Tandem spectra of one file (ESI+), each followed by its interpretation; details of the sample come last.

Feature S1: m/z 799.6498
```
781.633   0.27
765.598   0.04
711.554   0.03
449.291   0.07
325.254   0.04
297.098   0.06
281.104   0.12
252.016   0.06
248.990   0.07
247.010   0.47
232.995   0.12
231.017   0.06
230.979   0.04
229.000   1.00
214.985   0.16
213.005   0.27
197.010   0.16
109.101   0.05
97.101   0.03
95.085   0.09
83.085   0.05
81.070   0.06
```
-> Not annotated. RT = 5.5 min

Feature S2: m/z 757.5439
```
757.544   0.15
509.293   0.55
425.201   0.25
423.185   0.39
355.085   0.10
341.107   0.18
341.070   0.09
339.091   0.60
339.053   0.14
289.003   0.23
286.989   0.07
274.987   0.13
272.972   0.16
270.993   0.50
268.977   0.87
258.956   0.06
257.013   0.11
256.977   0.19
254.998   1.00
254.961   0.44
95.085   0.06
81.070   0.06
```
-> Tentative composition C41H78N2O8P+. Another ion of the same compound would help confirm this. RT = 5.5 min

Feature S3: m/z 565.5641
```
565.564   0.15 = C36H73N2O2+ precursor
327.335   0.21 = C20H43N2O+
310.308   1.00 = C20H40NO+
309.325   0.30 = C20H41N2+
299.304   0.21 = C18H39N2O+
282.277   0.99 = C18H36NO+
281.293   0.28 = C18H37N2+
```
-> Likely N-[2-(hexadecanoylamino)ethyl]octadecanamide, CCCCCCCCCCCCCCCCCC(=O)NCCNC(=O)CCCCCCCCCCCCCCC or a close isomer (C36H72N2O2, [M+H]+). Likely class: Fatty Acyls. (p = 0.73). RT = 5.5 min.
Structure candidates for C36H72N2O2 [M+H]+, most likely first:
  N-[2-(hexadecanoylamino)ethyl]octadecanamide, CCCCCCCCCCCCCCCCCC(=O)NCCNC(=O)CCCCCCCCCCCCCCC (0.73)
  none of these (0.27)

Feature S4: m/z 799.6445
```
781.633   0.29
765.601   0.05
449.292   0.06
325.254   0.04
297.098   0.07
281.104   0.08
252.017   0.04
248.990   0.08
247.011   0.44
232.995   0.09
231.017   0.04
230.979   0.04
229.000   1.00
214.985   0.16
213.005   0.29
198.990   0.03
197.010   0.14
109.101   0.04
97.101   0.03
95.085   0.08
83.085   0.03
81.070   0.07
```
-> Neutral losses: H2O to 781.633. RT = 5.6 min

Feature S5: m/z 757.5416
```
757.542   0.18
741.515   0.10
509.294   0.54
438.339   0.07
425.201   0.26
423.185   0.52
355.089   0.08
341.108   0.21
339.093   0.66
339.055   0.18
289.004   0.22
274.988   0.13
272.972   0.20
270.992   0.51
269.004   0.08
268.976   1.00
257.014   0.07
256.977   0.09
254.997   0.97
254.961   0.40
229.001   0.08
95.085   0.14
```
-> Tentative composition C39H79N2NaO8P+. Another ion of the same compound would help confirm this. RT = 5.6 min

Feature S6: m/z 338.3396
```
338.340   1.00 = C22H44NO+ precursor
321.313   0.36 = C22H41O+ (loss of NH3)
303.302   0.28 = C22H39+ (loss of H2O + NH3)
163.147   0.12 = C12H19+
149.132   0.23 = C11H17+
135.116   0.32 = C10H15+
128.106   0.15 = C7H14NO+
125.131   0.12 = C9H17+
123.116   0.16 = C9H15+
121.100   0.26 = C9H13+
114.091   0.18 = C6H12NO+
111.116   0.26 = C8H15+
111.080   0.13 = C7H11O+
109.100   0.31 = C8H13+
107.085   0.13 = C8H11+
100.075   0.20 = C5H10NO+
97.101   0.56 = C7H13+
97.064   0.12 = C6H9O+
95.085   0.37 = C7H11+
85.101   0.14 = C6H13+
83.085   0.53 = C6H11+
81.070   0.34 = C6H9+
```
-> Likely formula C22H43NO ([M+H]+, ion C22H44NO+). Likely class: Fatty Acyls. (p = 0.98). RT = 5.6 min

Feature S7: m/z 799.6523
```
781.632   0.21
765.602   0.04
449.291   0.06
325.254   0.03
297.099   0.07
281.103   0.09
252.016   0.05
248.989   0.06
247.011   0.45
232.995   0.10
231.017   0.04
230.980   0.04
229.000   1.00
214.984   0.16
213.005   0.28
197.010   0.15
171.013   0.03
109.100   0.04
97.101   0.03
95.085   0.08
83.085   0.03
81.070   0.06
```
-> Not annotated. RT = 5.6 min

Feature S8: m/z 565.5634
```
565.564   0.15 = C36H73N2O2+ precursor
327.335   0.21 = C20H43N2O+
310.309   1.00 = C20H40NO+
309.325   0.30 = C20H41N2+
299.304   0.22 = C18H39N2O+
282.277   0.97 = C18H36NO+
281.293   0.30 = C18H37N2+
```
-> Likely N-[2-(hexadecanoylamino)ethyl]octadecanamide, CCCCCCCCCCCCCCCCCC(=O)NCCNC(=O)CCCCCCCCCCCCCCC or a close isomer (C36H72N2O2, [M+H]+). Likely class: Fatty Acyls. (p = 0.73). RT = 5.6 min.
Structure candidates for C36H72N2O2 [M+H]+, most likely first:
  N-[2-(hexadecanoylamino)ethyl]octadecanamide, CCCCCCCCCCCCCCCCCC(=O)NCCNC(=O)CCCCCCCCCCCCCCC (0.73)
  none of these (0.27)

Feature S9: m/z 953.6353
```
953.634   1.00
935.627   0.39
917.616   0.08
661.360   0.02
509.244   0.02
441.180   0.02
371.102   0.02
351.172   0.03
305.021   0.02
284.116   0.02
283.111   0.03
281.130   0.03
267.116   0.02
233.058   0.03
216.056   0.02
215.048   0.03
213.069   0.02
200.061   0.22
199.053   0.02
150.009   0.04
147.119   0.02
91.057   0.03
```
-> Neutral losses: H2O to 935.627, 2 H2O to 917.616. RT = 5.7 min

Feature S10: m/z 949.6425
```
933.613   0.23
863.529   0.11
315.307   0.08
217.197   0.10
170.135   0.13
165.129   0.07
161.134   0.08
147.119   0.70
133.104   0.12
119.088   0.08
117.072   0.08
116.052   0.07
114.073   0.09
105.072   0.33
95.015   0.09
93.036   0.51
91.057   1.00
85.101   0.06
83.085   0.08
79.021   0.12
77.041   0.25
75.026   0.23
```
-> Not annotated. RT = 5.7 min

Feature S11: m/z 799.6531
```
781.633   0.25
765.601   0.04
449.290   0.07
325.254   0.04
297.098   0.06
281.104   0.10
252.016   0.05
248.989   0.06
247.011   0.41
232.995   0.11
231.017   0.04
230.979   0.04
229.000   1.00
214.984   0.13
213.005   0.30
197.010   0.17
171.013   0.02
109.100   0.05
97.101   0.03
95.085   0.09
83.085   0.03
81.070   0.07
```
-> No confident match or formula. RT = 5.7 min

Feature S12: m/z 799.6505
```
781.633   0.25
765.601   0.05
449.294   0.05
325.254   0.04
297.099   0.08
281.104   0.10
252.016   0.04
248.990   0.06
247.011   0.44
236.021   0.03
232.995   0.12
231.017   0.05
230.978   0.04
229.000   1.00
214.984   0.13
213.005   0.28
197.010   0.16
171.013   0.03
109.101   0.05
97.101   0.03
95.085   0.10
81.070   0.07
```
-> No confident match or formula. RT = 5.7 min

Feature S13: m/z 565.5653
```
565.564   0.15 = C36H73N2O2+ precursor
327.335   0.19 = C20H43N2O+
310.309   0.98 = C20H40NO+
309.325   0.30 = C20H41N2+
299.304   0.21 = C18H39N2O+
282.277   1.00 = C18H36NO+
281.294   0.28 = C18H37N2+
```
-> Likely N-[2-(hexadecanoylamino)ethyl]octadecanamide, CCCCCCCCCCCCCCCCCC(=O)NCCNC(=O)CCCCCCCCCCCCCCC or a close isomer (C36H72N2O2, [M+H]+). Likely class: Fatty Acyls. (p = 0.73). RT = 5.7 min.
Structure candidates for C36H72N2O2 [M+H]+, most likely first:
  N-[2-(hexadecanoylamino)ethyl]octadecanamide, CCCCCCCCCCCCCCCCCC(=O)NCCNC(=O)CCCCCCCCCCCCCCC (0.73)
  none of these (0.27)

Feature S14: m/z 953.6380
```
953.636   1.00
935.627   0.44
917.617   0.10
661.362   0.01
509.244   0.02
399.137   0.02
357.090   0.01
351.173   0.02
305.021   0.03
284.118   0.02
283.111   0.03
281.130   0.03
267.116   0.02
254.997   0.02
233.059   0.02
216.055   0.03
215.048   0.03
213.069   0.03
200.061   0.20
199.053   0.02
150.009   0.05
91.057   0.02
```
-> Neutral losses: H2O to 935.627, 2 H2O to 917.617. RT = 5.8 min

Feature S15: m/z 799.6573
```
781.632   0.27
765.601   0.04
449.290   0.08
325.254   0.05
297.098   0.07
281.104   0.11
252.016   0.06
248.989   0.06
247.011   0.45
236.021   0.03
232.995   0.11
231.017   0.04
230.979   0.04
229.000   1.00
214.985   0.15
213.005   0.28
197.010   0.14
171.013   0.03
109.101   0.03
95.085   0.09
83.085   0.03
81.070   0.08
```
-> Unassigned. RT = 5.8 min

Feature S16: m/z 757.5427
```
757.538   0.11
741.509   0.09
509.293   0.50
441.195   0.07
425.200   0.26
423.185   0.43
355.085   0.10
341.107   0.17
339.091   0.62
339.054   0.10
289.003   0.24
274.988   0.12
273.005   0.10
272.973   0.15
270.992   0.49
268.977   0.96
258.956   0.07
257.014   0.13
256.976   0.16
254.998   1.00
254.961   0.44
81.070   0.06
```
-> Unassigned. RT = 5.8 min

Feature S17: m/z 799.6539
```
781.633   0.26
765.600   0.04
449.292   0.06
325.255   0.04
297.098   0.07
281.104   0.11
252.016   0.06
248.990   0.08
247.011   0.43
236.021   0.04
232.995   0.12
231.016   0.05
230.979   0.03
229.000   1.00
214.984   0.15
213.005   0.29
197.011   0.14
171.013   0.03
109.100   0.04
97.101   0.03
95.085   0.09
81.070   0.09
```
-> No annotation. RT = 5.8 min

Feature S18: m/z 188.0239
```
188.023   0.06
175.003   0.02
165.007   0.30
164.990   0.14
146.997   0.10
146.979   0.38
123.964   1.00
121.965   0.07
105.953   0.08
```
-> Reads as iron adduct ion (FeC5H12N2O2+). (p = 0.81). RT = 5.8 min

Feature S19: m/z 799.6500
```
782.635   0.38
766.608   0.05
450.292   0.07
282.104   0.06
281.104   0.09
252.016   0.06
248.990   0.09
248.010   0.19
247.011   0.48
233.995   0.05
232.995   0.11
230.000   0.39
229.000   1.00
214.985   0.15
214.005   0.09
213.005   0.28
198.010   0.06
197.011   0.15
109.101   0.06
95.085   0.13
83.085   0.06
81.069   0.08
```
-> Not annotated. RT = 5.8 min

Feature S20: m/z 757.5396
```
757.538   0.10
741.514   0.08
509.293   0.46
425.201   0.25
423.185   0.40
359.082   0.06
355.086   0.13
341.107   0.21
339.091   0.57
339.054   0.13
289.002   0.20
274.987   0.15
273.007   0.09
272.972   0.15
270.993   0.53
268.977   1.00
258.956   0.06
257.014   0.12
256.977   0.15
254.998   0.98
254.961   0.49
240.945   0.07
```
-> No annotation. RT = 5.8 min

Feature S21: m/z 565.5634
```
565.563   0.13 = C36H73N2O2+ precursor
547.557   0.02
327.335   0.22 = C20H43N2O+
310.309   1.00 = C20H40NO+
309.324   0.31 = C20H41N2+
299.304   0.20 = C18H39N2O+
282.277   0.97 = C18H36NO+
281.294   0.25 = C18H37N2+
```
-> Likely N-[2-(hexadecanoylamino)ethyl]octadecanamide, CCCCCCCCCCCCCCCCCC(=O)NCCNC(=O)CCCCCCCCCCCCCCC or a close isomer (C36H72N2O2, [M+H]+). Likely class: Fatty Acyls. (p = 0.73). RT = 5.9 min.
Structure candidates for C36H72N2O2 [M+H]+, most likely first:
  N-[2-(hexadecanoylamino)ethyl]octadecanamide, CCCCCCCCCCCCCCCCCC(=O)NCCNC(=O)CCCCCCCCCCCCCCC (0.73)
  none of these (0.27)

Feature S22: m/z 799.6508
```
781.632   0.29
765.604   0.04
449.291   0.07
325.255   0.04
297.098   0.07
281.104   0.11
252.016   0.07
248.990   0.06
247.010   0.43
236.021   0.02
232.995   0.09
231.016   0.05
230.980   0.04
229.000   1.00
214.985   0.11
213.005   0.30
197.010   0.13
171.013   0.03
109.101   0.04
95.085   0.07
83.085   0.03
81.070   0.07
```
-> Unknown. RT = 5.9 min

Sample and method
MS platform: Q Exactive
Sample metadata: run type: blank
Project: Bacterized roots 3 (missing samples)
Repository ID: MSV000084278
